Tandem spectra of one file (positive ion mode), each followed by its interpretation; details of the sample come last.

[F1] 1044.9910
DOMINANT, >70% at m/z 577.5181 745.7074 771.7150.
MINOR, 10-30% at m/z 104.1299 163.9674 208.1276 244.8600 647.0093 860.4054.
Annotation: C67H130NO6+; most likely C67H126O6 as [M+NH4]+. No structure assigned.

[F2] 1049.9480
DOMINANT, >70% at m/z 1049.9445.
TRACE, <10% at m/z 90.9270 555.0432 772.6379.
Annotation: Composition C67H126NaO6+; not identified further. Another ion of the same compound would help confirm this.

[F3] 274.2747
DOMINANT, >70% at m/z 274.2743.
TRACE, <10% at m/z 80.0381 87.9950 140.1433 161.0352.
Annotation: Best ion formula, uncertain: C16H36NO2+.

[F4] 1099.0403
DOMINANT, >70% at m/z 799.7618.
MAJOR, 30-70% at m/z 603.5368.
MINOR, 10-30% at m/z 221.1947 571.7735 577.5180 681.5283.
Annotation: Best ion formula, uncertain: C71H136NO6+. Confidence 0.85.

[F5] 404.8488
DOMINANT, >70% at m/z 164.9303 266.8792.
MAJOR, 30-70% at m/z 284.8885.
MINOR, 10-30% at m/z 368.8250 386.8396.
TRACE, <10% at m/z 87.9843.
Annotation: Likely inorganic or metal-containing ion. Confidence 0.80.

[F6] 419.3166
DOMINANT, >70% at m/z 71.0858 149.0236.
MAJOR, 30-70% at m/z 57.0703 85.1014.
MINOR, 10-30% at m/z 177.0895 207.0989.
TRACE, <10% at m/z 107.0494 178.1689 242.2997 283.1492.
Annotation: Candidate ion formulas, none certain: C26H43O4+ (70% of fragment height). The first would be C26H42O4 as [M+H]+. Assuming C26H43O4+: fragments: 149.0236 C8H5O3+, 107.0494 C7H7O+, 85.1014 C6H13+, 71.0858 C5H11+, 57.0703 C4H9+.

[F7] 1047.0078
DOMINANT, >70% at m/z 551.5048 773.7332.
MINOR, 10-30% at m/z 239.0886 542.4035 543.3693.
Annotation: Best ion formula, uncertain: C67H132NO6+. Much of the strong signal is not assigned to this ion.

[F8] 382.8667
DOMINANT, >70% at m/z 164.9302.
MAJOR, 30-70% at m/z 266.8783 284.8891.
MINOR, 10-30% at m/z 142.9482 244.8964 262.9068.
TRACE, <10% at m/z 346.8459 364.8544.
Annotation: Likely inorganic or metal-containing ion. Confidence 0.80.

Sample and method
Source: Homo sapiens
Acquired on: Thermo Q Exactive Orbitrap
Study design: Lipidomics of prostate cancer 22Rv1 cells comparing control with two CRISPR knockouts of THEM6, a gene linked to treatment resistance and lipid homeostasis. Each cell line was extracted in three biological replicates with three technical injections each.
Material: prostate cancer cells
Genotype: wild type control
Extract: butanol-methanol 1:1
Strain: 22Rv1
This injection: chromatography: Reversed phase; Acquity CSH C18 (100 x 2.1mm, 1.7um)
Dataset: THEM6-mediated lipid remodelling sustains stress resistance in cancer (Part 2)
